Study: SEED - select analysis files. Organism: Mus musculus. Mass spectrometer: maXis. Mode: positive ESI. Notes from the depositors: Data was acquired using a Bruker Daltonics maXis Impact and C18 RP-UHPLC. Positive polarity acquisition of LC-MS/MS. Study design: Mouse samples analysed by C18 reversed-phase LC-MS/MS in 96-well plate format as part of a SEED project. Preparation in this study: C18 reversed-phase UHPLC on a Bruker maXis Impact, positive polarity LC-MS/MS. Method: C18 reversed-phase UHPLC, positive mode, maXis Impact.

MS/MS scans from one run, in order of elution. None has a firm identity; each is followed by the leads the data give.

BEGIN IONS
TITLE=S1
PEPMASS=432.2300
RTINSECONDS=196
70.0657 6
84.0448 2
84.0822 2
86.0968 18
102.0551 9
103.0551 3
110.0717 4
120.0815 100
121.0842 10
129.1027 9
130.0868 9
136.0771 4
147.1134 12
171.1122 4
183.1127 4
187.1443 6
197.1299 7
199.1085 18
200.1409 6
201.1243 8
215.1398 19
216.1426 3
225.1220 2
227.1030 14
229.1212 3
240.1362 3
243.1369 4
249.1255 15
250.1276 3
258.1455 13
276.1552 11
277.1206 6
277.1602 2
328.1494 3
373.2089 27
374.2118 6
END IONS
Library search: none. No confident formula. By mass alone: 120.0815 C8H10N+, 102.0551 C4H8NO2+, 86.0968 C5H12N+, 70.0657 C4H8N+.

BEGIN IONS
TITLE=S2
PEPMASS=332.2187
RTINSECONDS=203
84.0804 3
86.0963 57 C5H12N+
87.1007 2
110.0715 6 C5H8N3+
120.0813 10 C8H10N+
121.0648 4
123.0446 5 C7H7O2+
128.1081 13 C7H14NO+
130.0650 2
132.1021 5 C6H14NO2+
136.0791 3
149.0611 3
173.1295 100 C8H17N2O2+
174.1325 11
201.1235 5 C9H17N2O3+
213.0564 2
245.1873 4
289.0152 3
END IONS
Tentatively Ser-Ile-Leu, CCC(C)C(NC(=O)C(N)CO)C(=O)NC(CC(C)C)C(=O)O or a related isomer (C15H29N3O5, [M+H]+). Likely class: Carboxylic acids and derivatives.
Chance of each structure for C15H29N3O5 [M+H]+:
16% Ser-Ile-Ile, CCC(C)C(NC(=O)C(NC(=O)C(N)CO)C(C)CC)C(=O)O
10% Ser-Ile-Leu, CCC(C)C(NC(=O)C(N)CO)C(=O)NC(CC(C)C)C(=O)O
4% Ser-Leu-Leu, CC(C)CC(NC(=O)C(CC(C)C)NC(=O)C(N)CO)C(=O)O
4% Ser-Leu-Ile, CCC(C)C(NC(=O)C(CC(C)C)NC(=O)C(N)CO)C(=O)O
66% none of these

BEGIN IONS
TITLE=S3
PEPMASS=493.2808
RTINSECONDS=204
70.0652 11 C4H8N+
72.0810 8 C4H10N+
84.0468 7
86.0959 39 C5H12N+
110.0717 18 C5H8N3+
120.0615 7
120.0814 49 C8H10N+
121.0853 6
129.1030 14 C6H13N2O+
130.0636 7
136.0779 23
143.1177 8 C7H15N2O+
147.1146 8 C6H15N2O2+
155.1172 25 C8H15N2O+
159.0918 7 C10H11N2+
169.1344 9 C9H17N2O+
171.1492 6 C9H19N2O+
175.1205 6 C6H15N4O2+
183.1138 9 C9H15N2O2+
187.1086 9 C8H15N2O3+
187.1457 8 C9H19N2O2+
201.1252 16 C9H17N2O3+
215.1400 22 C10H19N2O3+
217.0831 11
229.1198 7 C10H17N2O4+
229.1570 16 C11H21N2O3+
229.2041 18 C11H25N4O+
235.1116 9
245.1332 7 C19H17+
251.0739 12
265.0877 62 C17H13O3+
266.0876 16
279.1349 9 C14H19N2O4+
464.2550 9 C27H34N3O4+ (CH3N lost)
466.2743 9 C27H36N3O4+ (HCN lost)
493.2820 100 C28H37N4O4+ (precursor)
END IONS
Ion C28H37N4O4+, likely [M+H]+ of C28H36N4O4; structure open. A better scan would help confirm this.
Chance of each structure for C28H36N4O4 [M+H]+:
28% O=C1C2c3cc(ccc3OC2c2ccc(O)cc2)C2CC(O)=NCCCN1CCCCNCCCN2
10% O=C1CC2NCCCNCCCCN(CCCN1)C(=O)C=Cc1ccc(O)c(c1)Oc1ccc2cc1
9% O=C1CC2NCCCNCCCCN(CCCN1)C(=O)C1c3c(cccc32)OC1c1ccc(O)cc1
5% O=C1CC2NCCCCNCCCN(CCCN1)C(=O)C1c3cc2ccc3OC1c1ccc(O)cc1
48% none of these

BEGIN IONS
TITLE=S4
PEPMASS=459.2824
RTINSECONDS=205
70.0647 6 C4H8N+
72.0809 14 C4H10N+
84.0455 8 C4H6NO+
86.0967 63 C5H12N+
102.0554 18 C4H8NO2+
110.0715 15 C5H8N3+
118.0859 6 C5H12NO2+
120.0811 18 C8H10N+
129.1032 6 C6H13N2O+
132.1015 5 C6H14NO2+
136.0753 37
137.0816 6
143.1197 6 C7H15N2O+
147.1138 8 C6H15N2O2+
156.1041 8 C8H14NO2+
159.0897 6
166.0877 7 C9H12NO2+
171.0790 8
173.1289 7 C8H17N2O2+
183.1139 31 C9H15N2O2+
185.1670 7 C10H21N2O+
189.0889 10 C7H13N2O4+
197.1312 8 C10H17N2O2+
201.1248 100 C9H17N2O3+
202.1274 16
211.1103 7 C10H15N2O3+
215.1403 49 C10H19N2O3+
216.1010 6
216.1432 9
217.0840 5 C8H13N2O5+
217.1539 6 C10H21N2O3+
228.1349 5 C10H18N3O3+
229.1203 54 C10H17N2O4+
229.1530 11
231.1722 36 C11H23N2O3+
243.1357 12 C11H19N2O4+
END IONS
Ion C21H39N4O7+, likely [M+H]+ of C21H38N4O7; structure open.

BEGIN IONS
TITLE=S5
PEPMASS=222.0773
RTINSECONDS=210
91.0526 3
107.0494 4 C7H7O+
116.0505 6 C8H6N+
119.0864 3
134.0613 13 C8H8NO+ (C3H4O3 lost)
144.0443 20 C9H6NO+ (C2H6O3 lost)
145.0486 5
148.0395 10 C8H6NO2+ (C3H6O2 lost)
162.0554 100 C9H8NO2+ (C2H4O2 lost)
163.0592 8
165.0251 4
174.9817 3
END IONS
Ion C11H12NO4+, likely [M+H]+ of C11H11NO4; structure open. A better scan would help confirm this.
Chance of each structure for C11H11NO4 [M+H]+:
10% Methyl 5-hydroxyoxindole-3-acetate, COC(=O)CC1C(=O)Nc2ccc(O)cc21
4% 3,5-dihydroxy-3-(2-oxopropyl)-1H-indol-2-one, CC(=O)CC1(O)C(=O)Nc2ccc(O)cc21
86% none of these

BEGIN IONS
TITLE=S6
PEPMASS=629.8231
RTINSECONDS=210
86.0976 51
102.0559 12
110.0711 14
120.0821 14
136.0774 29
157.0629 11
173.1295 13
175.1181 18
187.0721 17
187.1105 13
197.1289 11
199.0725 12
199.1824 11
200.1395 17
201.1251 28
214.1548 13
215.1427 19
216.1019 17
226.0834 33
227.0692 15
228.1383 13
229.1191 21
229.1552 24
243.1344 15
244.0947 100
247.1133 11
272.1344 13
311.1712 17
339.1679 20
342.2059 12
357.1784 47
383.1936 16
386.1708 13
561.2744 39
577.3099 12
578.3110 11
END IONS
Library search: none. No confident formula. By mass alone: 136.0774 C8H10NO+, 120.0821 C8H10N+, 102.0559 C4H8NO2+, 86.0976 C5H12N+.

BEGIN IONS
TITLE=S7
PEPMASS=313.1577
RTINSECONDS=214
81.0703 5 C6H9+
86.0987 7
103.0561 4 C8H7+
107.0506 4
110.0711 21
120.0811 100 C8H10N+
121.0848 13
122.0717 4
130.0656 7 C9H8N+
132.0832 9
136.0756 6 C8H10NO+
142.0672 4 C10H8N+
144.0845 8
156.0780 29
159.0926 13 C10H11N2+
166.0892 7
170.0616 8 C11H8NO+
176.0832 4
179.1210 4
187.1489 4 C14H19+
238.0984 4
251.1506 4
END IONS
Ion C18H21N2O3+, likely [M+H]+ of C18H20N2O3; structure open. Likely class: Carboxylic acids and derivatives.
Chance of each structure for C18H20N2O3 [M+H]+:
34% Phe-Phe, NC(Cc1ccccc1)C(=O)NC(Cc1ccccc1)C(=O)O
66% none of these

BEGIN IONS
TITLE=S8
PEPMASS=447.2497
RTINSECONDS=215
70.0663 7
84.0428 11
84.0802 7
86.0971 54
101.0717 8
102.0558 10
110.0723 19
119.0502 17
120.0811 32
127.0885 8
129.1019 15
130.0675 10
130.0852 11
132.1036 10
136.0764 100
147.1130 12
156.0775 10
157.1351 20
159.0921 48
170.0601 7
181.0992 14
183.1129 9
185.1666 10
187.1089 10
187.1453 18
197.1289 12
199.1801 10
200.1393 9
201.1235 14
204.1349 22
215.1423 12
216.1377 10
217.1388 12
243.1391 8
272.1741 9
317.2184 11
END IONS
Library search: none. No confident formula. By mass alone: 132.1036 C6H14NO2+, 127.0885 C6H11N2O+, 102.0558 C4H8NO2+, 101.0717 C4H9N2O+, 86.0971 C5H12N+, 84.0802 C5H10N+, 70.0663 C4H8N+.

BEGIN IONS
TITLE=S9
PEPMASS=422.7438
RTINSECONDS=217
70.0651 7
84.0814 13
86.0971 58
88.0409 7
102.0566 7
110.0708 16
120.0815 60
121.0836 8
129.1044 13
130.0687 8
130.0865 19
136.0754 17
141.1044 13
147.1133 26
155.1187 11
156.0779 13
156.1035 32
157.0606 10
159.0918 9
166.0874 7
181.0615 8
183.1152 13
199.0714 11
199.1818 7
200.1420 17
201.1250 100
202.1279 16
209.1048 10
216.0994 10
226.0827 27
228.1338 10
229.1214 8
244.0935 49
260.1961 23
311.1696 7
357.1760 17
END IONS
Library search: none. No confident formula. By mass alone: 141.1044 C7H13N2O+, 120.0815 C8H10N+, 102.0566 C4H8NO2+, 88.0409 C3H6NO2+, 86.0971 C5H12N+, 84.0814 C5H10N+, 70.0651 C4H8N+.

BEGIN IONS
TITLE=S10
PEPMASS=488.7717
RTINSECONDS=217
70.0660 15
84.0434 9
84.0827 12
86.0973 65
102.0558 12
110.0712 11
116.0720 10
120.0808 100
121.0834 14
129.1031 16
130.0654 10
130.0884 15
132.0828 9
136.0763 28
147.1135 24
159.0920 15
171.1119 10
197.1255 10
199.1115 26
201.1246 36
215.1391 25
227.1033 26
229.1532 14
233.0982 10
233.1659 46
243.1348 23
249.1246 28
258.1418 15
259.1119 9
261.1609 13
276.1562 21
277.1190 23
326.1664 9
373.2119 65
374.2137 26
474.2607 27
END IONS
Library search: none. No confident formula. By mass alone: 116.0720 C5H10NO2+, 102.0558 C4H8NO2+, 86.0973 C5H12N+, 70.0660 C4H8N+.

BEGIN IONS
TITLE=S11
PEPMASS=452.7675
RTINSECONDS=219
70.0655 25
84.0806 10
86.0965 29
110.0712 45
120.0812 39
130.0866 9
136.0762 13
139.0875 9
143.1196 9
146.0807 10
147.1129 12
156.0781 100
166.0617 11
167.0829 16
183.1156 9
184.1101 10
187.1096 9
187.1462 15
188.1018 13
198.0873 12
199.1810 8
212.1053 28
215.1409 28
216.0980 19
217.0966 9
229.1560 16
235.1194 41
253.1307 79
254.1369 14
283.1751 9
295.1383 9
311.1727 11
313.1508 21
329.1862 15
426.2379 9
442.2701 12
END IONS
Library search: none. No confident formula. By mass alone: 147.1129 C6H15N2O2+, 146.0807 C6H12NO3+, 143.1196 C7H15N2O+, 86.0965 C5H12N+, 84.0806 C5H10N+, 70.0655 C4H8N+.

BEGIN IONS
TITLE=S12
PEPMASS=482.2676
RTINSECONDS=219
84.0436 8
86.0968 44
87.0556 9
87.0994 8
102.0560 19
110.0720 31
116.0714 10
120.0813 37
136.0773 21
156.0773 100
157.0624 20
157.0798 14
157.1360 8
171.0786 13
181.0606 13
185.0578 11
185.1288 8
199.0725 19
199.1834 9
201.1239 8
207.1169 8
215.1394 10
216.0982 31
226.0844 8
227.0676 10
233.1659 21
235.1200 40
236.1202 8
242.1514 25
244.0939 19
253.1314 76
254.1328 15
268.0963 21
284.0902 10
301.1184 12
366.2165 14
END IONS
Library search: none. Tentative formulas, best first: C27H36N3O5+ (score 0.09, explains 96%). By mass alone: 136.0773 C8H10NO+, 120.0813 C8H10N+, 116.0714 C5H10NO2+, 102.0560 C4H8NO2+, 87.0556 C3H7N2O+, 86.0968 C5H12N+.

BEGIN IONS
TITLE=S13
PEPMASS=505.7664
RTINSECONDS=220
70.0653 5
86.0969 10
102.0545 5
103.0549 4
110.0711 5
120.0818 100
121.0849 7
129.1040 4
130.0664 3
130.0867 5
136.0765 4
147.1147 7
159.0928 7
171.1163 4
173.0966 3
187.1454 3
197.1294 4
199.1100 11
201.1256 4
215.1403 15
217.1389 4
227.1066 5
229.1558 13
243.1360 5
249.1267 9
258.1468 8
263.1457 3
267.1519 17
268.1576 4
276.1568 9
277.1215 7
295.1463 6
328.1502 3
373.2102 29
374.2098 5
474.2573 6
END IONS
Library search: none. No confident formula. By mass alone: 120.0818 C8H10N+, 102.0545 C4H8NO2+, 86.0969 C5H12N+.

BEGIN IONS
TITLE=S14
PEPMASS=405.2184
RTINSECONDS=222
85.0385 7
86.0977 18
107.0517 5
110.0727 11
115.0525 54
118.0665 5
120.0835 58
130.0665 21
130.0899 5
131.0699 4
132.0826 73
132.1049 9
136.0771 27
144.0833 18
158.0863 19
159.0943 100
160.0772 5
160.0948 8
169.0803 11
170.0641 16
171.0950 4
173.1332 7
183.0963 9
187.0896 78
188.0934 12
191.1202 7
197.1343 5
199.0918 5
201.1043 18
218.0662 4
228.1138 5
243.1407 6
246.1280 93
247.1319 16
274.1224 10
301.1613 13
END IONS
Ion formula C20H29N4O5+; adduct and structure open.

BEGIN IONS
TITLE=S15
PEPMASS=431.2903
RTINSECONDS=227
72.0823 7 C4H10N+
86.0979 27 C5H12N+
110.0726 6 C5H8N3+
120.0824 9 C8H10N+
128.1092 4
130.0673 6
132.0820 5 C9H10N+
132.1042 5
136.0763 2
143.0496 5 C10H7O+
144.0810 3
159.0686 3
159.0934 17 C10H11N2+
160.0957 5
170.0614 7 C11H8NO+
170.0868 3
173.1305 100 C8H17N2O2+
174.1343 10
185.1682 4
187.0889 5 C11H11N2O+
199.1809 3
201.1258 31 C9H17N2O3+
202.1262 6
212.0980 3
216.1286 8
227.1817 2
228.0508 2
231.1725 19 C11H23N2O3+
239.0856 3
255.1169 3
260.0919 3
273.1273 21
274.1250 8
300.1987 4 C19H26NO2+
301.1594 3
429.2554 3
END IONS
Ion C20H39N4O6+, likely [M+H]+ of C20H38N4O6; structure open. A better scan would help confirm this.

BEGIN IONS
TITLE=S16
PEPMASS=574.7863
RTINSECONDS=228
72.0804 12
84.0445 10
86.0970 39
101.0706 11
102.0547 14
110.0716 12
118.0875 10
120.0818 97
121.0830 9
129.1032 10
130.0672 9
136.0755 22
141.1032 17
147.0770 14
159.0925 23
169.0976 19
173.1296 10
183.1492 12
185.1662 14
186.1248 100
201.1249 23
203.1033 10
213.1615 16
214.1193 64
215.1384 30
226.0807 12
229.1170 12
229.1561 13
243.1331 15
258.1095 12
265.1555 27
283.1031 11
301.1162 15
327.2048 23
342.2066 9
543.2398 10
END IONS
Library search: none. No confident formula. By mass alone: 120.0818 C8H10N+, 118.0875 C5H12NO2+, 102.0547 C4H8NO2+, 101.0706 C4H9N2O+, 86.0970 C5H12N+, 72.0804 C4H10N+.
